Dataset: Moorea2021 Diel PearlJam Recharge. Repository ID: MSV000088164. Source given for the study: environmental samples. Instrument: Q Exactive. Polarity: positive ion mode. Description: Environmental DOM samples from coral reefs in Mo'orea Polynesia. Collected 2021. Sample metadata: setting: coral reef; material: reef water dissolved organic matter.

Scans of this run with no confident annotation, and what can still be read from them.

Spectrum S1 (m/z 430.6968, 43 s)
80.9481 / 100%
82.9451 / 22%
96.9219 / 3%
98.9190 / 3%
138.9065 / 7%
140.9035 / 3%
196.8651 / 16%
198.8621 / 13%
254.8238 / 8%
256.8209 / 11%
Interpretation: Reads as inorganic or metal-containing ion.

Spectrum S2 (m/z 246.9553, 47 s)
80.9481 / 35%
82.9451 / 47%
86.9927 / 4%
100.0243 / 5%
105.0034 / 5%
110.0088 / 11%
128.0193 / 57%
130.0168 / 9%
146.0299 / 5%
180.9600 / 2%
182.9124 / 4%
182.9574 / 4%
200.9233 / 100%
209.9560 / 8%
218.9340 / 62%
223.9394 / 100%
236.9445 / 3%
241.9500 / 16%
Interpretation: Reads as inorganic or metal-containing ion.

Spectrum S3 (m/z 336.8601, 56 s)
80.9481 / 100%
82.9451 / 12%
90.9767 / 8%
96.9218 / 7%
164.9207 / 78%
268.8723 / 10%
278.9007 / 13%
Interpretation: Reads as inorganic or metal-containing ion.

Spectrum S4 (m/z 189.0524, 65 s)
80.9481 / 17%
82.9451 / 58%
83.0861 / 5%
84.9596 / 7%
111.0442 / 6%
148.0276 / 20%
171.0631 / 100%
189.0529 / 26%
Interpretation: Composition C6H14KO4+; not identified further. Another ion of the same compound would help confirm this. Much of the strong signal is not assigned to this ion.

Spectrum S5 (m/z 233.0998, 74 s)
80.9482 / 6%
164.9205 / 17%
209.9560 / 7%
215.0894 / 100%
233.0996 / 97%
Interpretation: Ion formula probably C8H18NaO6+.
Peak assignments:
233.0996 C8H18NaO6+ (precursor)
215.0894 C8H16NaO5+ (H2O lost)

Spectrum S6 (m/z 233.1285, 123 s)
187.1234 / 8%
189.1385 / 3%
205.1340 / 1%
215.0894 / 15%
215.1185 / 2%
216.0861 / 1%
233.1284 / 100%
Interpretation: Ion formula probably C13H17N2O2+.

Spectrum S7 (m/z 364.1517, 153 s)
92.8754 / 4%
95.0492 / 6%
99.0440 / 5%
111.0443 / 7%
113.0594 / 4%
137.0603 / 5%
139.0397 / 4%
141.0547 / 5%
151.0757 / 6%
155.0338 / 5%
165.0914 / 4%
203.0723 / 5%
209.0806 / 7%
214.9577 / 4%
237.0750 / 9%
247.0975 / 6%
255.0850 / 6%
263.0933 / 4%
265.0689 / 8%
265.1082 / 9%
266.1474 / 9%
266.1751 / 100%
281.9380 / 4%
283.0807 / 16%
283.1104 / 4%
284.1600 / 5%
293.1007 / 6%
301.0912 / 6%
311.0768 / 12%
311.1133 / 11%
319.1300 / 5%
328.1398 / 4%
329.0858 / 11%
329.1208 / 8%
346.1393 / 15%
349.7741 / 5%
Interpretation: Neutral losses: H3PO4 to 266.1751. Low-mass fragments fit 151.0757 C9H11O2+, 141.0547 C7H9O3+, 111.0443 C6H7O2+, 95.0492 C6H7O+. Ranked ion formulas (unconfirmed): C15H27NO7P+, score 0.16. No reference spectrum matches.

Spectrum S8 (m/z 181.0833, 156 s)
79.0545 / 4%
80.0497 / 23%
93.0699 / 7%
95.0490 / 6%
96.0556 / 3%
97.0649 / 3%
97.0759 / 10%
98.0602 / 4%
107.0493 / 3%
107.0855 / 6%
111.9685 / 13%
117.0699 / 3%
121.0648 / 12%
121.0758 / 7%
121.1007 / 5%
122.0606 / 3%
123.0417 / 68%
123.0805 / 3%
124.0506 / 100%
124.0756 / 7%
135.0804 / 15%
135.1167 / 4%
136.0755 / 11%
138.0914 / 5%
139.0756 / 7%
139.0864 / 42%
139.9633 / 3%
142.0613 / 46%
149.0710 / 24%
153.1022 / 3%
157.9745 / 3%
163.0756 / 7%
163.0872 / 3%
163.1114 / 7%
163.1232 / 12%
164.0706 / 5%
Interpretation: Ion formula probably C6H9N6O+.
Peak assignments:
124.0506 C5H6N3O+ (CH3N3 lost)

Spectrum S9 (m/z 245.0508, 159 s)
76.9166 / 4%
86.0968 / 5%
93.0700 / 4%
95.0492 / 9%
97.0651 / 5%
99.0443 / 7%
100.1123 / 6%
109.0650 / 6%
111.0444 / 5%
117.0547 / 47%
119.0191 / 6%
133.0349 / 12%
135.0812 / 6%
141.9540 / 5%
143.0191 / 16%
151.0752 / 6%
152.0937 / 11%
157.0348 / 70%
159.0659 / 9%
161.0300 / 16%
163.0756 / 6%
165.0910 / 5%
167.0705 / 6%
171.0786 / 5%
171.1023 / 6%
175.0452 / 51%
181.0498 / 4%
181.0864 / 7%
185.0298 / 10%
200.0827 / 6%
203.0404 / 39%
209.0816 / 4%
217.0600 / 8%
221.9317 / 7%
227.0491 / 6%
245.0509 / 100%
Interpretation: Neutral losses: C2H2O to 203.0404, C2H4O2 to 185.0298. No confident formula. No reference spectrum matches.

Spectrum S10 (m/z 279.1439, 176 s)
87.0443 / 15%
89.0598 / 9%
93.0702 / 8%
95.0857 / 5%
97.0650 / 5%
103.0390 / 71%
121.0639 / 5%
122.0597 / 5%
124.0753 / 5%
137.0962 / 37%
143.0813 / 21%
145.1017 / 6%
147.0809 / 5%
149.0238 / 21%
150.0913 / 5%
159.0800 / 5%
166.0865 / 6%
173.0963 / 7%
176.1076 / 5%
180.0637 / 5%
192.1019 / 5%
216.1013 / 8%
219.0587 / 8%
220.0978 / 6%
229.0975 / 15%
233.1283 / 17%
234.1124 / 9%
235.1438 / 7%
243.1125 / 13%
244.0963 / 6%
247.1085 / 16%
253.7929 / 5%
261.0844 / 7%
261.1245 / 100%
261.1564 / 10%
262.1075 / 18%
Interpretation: Low-mass fragments fit 166.0865 C9H12NO2+, 143.0813 C6H11N2O2+, 103.0390 C4H7O3+, 89.0598 C4H9O2+, 87.0443 C4H7O2+. No confident formula. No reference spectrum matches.

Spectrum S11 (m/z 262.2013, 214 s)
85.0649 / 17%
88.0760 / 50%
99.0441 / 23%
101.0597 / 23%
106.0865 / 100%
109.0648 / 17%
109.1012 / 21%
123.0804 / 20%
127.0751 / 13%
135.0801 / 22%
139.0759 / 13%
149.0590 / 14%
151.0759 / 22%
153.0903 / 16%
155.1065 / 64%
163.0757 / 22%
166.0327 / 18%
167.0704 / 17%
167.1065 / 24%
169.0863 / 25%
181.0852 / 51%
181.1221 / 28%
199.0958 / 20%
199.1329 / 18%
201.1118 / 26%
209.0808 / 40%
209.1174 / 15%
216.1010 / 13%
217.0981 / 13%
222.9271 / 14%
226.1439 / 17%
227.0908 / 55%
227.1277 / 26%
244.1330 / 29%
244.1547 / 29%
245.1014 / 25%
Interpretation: Ion formula probably C13H28NO4+.

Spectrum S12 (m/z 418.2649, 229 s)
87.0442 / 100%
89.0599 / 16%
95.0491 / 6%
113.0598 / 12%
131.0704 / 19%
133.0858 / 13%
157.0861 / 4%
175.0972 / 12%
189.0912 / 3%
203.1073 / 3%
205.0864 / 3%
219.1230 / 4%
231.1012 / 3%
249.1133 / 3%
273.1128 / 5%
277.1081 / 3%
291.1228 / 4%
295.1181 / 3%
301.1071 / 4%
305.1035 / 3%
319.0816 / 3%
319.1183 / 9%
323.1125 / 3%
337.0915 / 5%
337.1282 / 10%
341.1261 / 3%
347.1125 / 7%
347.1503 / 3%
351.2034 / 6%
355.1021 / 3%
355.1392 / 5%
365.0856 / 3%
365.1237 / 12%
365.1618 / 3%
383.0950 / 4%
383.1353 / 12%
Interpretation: Ion C17H40NO10+, likely [M+NH4]+ of C17H36O10; structure open.
Peak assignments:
219.1230 C10H19O5+ (C7H21NO5 lost)
175.0972 C8H15O4+
133.0858 C6H13O3+
131.0704 C6H11O3+
113.0598 C6H9O2+
95.0491 C6H7O+
89.0599 C4H9O2+
87.0442 C4H7O2+
Possible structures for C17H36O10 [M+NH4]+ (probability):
26% COC(O)COCCOCCOCCOCCOCCOCCOCCO
74% other

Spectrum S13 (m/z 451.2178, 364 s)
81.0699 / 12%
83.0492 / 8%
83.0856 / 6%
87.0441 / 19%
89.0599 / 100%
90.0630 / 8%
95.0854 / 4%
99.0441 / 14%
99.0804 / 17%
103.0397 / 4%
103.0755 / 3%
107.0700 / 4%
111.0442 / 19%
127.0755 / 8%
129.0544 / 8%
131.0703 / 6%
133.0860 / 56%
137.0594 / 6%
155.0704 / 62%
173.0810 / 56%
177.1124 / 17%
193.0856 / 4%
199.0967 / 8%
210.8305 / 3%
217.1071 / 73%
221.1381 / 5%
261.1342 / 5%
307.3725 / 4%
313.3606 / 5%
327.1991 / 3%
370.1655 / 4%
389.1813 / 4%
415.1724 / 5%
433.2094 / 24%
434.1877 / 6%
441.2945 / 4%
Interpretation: Ion C20H35O11+, likely [M+H]+ of C20H34O11; structure open.
Peak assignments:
389.1813 C18H29O9+ (C2H6O2 lost)
261.1342 C12H21O6+ (C8H14O5 lost)
221.1381 C10H21O5+
217.1071 C10H17O5+
199.0967 C10H15O4+
177.1124 C8H17O4+
173.0810 C8H13O4+
155.0704 C8H11O3+
137.0594 C8H9O2+
133.0860 C6H13O3+
131.0703 C6H11O3+
129.0544 C6H9O3+
127.0755 C7H11O2+
111.0442 C6H7O2+
107.0700 C4H11O3+
103.0397 C4H7O3+
99.0804 C6H11O+
99.0441 C5H7O2+
89.0599 C4H9O2+
87.0441 C4H7O2+
83.0856 C6H11+
83.0492 C5H7O+
81.0699 C6H9+

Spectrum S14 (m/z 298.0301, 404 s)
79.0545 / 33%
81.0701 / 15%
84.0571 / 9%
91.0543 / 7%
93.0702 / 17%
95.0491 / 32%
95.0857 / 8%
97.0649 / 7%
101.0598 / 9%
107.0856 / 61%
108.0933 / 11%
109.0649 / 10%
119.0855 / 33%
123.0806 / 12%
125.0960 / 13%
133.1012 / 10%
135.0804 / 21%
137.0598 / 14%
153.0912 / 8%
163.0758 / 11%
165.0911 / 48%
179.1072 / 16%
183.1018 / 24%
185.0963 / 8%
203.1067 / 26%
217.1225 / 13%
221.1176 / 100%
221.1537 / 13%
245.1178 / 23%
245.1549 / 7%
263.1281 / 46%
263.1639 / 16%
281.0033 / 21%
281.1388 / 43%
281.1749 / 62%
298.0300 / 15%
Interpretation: Neutral losses: NH3 to 281.0033. Low-mass fragments fit 97.0649 C6H9O+, 95.0857 C7H11+, 95.0491 C6H7O+, 93.0702 C7H9+, 91.0543 C7H7+, 81.0701 C6H9+, 79.0545 C6H7+. No confident formula. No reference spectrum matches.

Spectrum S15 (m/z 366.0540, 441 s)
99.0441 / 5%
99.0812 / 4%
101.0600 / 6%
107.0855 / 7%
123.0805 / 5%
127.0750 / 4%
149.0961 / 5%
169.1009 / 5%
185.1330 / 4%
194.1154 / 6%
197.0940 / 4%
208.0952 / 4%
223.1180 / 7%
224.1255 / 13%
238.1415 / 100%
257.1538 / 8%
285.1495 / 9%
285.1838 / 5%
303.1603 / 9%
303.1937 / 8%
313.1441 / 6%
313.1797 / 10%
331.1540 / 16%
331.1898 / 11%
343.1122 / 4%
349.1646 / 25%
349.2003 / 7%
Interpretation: Low-mass fragments fit 123.0805 C8H11O+, 107.0855 C8H11+, 101.0600 C5H9O2+, 99.0441 C5H7O2+. No confident formula. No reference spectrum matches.

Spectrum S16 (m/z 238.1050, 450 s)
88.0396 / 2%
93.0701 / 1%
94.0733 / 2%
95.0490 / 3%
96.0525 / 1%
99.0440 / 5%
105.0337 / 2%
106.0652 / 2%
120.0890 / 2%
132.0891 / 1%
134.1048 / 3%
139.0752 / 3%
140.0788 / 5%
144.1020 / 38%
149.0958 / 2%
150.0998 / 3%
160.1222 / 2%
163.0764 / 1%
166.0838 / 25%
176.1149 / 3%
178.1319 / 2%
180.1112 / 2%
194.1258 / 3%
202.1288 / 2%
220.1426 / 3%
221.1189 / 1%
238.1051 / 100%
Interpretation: Ion formula probably C10H17NNaO4+.
Peak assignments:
238.1051 C10H17NNaO4+ (precursor)
166.0838 C7H13NNaO2+ (C3H4O2 lost)
149.0958 C10H13O+ (H4NNaO3 lost)
144.1020 C7H14NO2+ (C3H3NaO2 lost)
139.0752 C8H11O2+ (C2H6NNaO2 lost)
106.0652 C7H8N+ (C3H9NaO4 lost)
105.0337 C7H5O+ (C3H12NNaO3 lost)
99.0440 C5H7O2+ (C5H10NNaO2 lost)
95.0490 C6H7O+ (C4H10NNaO3 lost)
88.0396 C3H6NO2+ (C7H11NaO2 lost)
